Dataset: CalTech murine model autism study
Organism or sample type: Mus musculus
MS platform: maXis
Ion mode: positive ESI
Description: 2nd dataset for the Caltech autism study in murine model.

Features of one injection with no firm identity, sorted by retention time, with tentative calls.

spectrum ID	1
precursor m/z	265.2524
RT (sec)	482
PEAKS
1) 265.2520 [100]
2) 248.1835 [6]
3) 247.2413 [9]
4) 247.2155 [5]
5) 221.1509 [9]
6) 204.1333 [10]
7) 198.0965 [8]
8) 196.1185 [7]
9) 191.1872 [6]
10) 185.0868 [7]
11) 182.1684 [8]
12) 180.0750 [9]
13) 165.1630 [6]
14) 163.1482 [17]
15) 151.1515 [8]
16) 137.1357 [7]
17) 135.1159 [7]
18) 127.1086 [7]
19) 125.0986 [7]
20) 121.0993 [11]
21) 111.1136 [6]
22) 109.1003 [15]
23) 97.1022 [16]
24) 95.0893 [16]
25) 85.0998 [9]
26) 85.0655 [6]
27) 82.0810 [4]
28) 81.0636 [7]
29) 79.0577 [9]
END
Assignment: Composition C18H33O+; not identified further.

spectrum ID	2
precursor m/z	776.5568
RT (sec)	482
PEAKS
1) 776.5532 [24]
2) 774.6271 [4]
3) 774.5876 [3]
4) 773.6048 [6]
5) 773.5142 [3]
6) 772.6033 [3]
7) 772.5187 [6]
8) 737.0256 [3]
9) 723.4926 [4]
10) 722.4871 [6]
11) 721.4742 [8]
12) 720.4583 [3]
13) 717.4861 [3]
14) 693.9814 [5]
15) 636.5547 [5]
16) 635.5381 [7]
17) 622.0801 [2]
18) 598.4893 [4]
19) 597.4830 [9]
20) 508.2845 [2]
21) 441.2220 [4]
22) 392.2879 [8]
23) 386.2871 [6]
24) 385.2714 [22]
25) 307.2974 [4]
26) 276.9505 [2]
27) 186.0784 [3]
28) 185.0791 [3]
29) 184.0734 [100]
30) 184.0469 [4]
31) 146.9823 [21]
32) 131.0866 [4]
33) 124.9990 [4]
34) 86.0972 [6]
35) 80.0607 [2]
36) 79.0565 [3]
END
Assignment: Ion formula probably C45H79NO7P+. Likely class: Glycerophospholipids. Estimated probability 0.74.
Peak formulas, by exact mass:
776.5532: C45H79NO7P+ precursor
597.4830: C32H70O7P+
385.2714: C18H42O6P+
184.0734: C5H15NO4P+
86.0972: C5H12N+

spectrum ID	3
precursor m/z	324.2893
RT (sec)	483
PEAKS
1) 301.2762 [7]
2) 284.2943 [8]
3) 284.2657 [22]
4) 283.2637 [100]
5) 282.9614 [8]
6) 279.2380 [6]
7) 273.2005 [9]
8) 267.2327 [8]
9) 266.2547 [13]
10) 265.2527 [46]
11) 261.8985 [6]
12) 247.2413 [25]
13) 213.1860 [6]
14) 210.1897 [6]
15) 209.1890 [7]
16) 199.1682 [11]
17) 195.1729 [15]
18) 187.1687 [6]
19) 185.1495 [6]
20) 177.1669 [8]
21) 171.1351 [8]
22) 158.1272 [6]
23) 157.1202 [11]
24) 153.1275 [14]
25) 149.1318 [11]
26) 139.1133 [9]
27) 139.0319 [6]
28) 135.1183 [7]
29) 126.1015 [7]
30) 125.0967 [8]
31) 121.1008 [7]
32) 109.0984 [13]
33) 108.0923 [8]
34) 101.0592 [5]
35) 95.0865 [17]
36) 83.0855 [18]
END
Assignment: Ion formula probably C20H38NO2+. A better scan would help confirm this. Estimated probability 0.84.
Peak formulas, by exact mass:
283.2637: C18H35O2+ loss of C2H3N
267.2327: C17H31O2+ loss of C3H7N
265.2527: C18H33O+ loss of C2H5NO
247.2413: C18H31+ loss of C2H7NO2
209.1890: C14H25O+
187.1687: C11H23O2+
153.1275: C10H17O+
149.1318: C11H17+
125.0967: C8H13O+
121.1008: C9H13+
101.0592: C5H9O2+
83.0855: C6H11+

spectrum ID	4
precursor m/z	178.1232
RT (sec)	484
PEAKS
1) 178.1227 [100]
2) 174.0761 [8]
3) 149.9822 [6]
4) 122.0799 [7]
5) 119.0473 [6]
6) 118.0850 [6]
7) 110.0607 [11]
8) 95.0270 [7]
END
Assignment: Composition C11H16NO+; not identified further. A better scan would help confirm this.

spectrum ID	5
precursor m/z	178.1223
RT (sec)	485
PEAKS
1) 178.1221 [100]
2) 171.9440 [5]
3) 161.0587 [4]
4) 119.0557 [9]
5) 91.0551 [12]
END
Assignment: Composition C11H16NO+; not identified further. A better scan would help confirm this.

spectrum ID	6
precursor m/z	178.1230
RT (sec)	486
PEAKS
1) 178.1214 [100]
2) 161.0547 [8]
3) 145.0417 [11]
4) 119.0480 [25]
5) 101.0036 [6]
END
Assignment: Composition C11H16NO+; not identified further. A better scan would help confirm this.

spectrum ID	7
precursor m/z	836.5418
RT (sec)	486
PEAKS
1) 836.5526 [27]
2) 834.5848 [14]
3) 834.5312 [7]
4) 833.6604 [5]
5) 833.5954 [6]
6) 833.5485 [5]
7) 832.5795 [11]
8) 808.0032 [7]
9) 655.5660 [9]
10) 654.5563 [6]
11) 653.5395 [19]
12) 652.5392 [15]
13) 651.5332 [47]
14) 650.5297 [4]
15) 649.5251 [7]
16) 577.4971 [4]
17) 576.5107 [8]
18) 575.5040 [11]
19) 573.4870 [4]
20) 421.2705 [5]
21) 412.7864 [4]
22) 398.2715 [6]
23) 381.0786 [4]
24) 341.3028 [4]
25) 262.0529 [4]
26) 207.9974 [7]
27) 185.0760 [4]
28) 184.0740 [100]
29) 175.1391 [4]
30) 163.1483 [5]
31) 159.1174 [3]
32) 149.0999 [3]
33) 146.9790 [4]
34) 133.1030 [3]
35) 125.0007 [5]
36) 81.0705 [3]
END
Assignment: Likely formula C46H78NO10P ([M+H]+, ion C46H79NO10P+). Likely class: Glycerophospholipids. A better scan would help confirm this. Estimated probability 0.91.
Peak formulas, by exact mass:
836.5526: C46H79NO10P+ precursor
655.5660: C43H75O4+
576.5107: C33H71NO4P+
575.5040: C37H67O4+
421.2705: C21H42O6P+
184.0740: C5H15NO4P+
163.1483: C12H19+
125.0007: C2H6O4P+

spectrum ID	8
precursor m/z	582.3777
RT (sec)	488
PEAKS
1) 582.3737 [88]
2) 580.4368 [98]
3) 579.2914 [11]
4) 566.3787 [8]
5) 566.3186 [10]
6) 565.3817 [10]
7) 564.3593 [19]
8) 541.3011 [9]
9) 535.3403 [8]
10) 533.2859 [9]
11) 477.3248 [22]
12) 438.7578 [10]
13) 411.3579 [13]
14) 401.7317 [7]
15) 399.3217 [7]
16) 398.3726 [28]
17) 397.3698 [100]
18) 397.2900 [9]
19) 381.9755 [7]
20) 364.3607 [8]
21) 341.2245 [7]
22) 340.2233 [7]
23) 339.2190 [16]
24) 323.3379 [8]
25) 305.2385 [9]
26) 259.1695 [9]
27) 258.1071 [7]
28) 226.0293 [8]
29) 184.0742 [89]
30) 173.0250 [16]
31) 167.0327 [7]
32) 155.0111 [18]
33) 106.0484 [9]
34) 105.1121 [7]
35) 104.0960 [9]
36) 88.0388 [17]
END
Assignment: Ion formula probably C28H57NO9P+. A better scan would help confirm this.

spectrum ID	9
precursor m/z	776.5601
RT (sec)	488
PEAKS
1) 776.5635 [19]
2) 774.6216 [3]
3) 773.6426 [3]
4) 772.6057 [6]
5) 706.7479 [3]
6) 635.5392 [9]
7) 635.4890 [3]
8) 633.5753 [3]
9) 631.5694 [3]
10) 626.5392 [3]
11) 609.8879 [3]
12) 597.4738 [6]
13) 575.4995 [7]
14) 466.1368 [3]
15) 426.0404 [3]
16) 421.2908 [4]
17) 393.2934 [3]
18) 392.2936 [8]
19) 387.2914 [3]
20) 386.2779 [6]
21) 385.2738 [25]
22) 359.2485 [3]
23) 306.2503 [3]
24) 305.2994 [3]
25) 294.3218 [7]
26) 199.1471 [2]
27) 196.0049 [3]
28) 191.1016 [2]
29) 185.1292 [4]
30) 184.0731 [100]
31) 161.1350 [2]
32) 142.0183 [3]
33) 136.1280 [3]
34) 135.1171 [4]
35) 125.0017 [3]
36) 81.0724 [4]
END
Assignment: Ion formula probably C45H79NO7P+. Estimated probability 0.90.
Peak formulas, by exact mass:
776.5635: C45H79NO7P+ precursor
635.5392: C43H71O3+
385.2738: C25H37O3+
184.0731: C5H15NO4P+

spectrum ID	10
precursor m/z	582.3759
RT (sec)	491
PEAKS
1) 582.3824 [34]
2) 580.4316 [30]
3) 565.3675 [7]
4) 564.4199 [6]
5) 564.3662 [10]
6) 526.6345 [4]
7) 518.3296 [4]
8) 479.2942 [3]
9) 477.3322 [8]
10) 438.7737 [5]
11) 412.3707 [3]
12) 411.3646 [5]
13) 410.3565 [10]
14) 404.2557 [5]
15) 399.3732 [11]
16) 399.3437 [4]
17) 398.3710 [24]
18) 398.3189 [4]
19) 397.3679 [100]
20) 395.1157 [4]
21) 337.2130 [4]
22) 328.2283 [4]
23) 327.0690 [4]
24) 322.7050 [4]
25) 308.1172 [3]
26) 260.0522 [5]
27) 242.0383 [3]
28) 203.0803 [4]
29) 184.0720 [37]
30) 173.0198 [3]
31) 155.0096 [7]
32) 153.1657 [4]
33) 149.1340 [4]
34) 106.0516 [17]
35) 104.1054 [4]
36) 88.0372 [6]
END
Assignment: A weak lead: LPS 22:0, C28H56NO9P, [M+H]+. A better scan would help confirm this. Estimated probability 0.69.
Peak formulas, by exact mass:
582.3824: C28H57NO9P+ precursor
564.3662: C28H55NO8P+ loss of H2O
477.3322: C25H50O6P+
404.2557: C20H39NO5P+
397.3679: C25H49O3+
337.2130: C16H34O5P+
260.0522: C6H15NO8P+
184.0720: C9H12O4+•
155.0096: C3H8O5P+

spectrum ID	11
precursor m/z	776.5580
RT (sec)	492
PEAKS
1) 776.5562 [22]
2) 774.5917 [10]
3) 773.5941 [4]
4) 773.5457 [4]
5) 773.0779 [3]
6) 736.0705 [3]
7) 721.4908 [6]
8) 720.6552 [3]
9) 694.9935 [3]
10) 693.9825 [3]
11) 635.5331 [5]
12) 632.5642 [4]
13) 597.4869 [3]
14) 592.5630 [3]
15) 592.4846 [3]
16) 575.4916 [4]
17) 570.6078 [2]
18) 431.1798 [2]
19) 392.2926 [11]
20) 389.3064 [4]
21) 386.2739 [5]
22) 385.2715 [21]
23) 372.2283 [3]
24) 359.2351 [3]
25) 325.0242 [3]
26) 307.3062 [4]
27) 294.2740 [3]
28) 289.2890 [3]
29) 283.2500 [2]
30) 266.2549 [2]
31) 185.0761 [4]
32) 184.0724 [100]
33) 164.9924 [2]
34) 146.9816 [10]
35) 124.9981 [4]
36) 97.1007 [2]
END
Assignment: Ion formula probably C45H79NO7P+.
Peak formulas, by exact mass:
776.5562: C45H79NO7P+ precursor
392.2926: C20H43NO4P+
385.2715: C18H42O6P+
184.0724: C5H15NO4P+

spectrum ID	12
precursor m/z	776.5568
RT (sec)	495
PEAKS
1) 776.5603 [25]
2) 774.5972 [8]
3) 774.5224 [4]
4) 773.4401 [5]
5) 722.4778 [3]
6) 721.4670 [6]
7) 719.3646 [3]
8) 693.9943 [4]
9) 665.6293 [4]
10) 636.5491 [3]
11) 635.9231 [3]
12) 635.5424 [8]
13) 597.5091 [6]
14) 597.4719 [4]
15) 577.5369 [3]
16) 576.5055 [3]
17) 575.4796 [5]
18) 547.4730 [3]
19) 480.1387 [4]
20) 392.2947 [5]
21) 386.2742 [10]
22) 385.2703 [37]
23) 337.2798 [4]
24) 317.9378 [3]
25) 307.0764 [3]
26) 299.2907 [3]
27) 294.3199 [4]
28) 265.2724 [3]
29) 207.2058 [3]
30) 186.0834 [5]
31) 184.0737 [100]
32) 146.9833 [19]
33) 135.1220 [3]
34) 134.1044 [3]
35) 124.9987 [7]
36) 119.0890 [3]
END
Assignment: Ion formula probably C45H79NO7P+. Estimated probability 0.58.
Peak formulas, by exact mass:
776.5603: C45H79NO7P+ precursor
575.4796: C33H68O5P+
392.2947: C27H38NO+
385.2703: C18H42O6P+
184.0737: C5H15NO4P+
146.9833: C4H4O4P+

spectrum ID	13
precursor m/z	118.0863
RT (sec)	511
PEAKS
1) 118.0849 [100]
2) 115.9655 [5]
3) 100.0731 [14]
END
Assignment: Ion formula probably C5H12NO2+.

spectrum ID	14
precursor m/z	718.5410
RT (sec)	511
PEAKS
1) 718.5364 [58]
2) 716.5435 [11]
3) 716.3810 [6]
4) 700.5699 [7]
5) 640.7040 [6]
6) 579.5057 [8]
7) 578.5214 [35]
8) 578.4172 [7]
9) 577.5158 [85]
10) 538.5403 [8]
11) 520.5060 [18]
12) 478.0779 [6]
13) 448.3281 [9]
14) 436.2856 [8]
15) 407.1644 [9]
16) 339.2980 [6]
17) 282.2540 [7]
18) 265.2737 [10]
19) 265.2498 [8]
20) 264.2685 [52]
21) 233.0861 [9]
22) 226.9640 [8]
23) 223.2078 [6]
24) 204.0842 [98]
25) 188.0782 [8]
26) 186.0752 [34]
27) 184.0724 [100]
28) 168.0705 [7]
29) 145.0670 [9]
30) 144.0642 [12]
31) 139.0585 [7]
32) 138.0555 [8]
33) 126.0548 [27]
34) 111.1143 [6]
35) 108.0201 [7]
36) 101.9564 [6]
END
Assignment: Composition C39H77NO8P+; not identified further. A better scan would help confirm this.

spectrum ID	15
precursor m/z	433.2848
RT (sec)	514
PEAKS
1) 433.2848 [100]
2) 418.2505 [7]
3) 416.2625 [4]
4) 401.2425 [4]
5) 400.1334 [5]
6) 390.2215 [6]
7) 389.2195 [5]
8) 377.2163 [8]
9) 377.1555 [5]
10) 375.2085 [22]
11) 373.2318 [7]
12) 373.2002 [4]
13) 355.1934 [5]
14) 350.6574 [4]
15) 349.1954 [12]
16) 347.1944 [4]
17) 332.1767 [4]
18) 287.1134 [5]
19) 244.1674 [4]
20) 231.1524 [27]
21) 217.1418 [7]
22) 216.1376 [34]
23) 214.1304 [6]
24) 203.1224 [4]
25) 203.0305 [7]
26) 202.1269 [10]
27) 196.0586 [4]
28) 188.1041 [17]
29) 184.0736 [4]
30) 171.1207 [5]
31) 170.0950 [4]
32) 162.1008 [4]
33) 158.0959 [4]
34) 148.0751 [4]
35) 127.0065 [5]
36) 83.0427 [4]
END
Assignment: Tentatively CCOc1ccc2c(c1)C(C)=CC(C)(C)N2c1cc(OCC)cc2c1NC(C)(C)C=C2C (C28H36N2O2, [M+H]+).

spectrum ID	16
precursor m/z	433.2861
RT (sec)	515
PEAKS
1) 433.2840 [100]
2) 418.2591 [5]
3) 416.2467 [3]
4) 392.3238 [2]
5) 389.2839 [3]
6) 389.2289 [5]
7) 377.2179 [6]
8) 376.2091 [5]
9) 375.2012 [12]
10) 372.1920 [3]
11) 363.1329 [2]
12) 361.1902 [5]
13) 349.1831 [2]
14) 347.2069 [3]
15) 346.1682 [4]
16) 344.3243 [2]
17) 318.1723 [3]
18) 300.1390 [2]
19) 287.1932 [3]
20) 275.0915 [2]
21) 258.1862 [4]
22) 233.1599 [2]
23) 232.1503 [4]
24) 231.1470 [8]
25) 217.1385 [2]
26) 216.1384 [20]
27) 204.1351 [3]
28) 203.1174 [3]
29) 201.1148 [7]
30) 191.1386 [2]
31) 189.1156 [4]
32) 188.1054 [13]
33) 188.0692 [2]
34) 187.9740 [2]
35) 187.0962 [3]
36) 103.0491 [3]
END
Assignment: Ion formula probably C28H37N2O2+. A better scan would help confirm this.
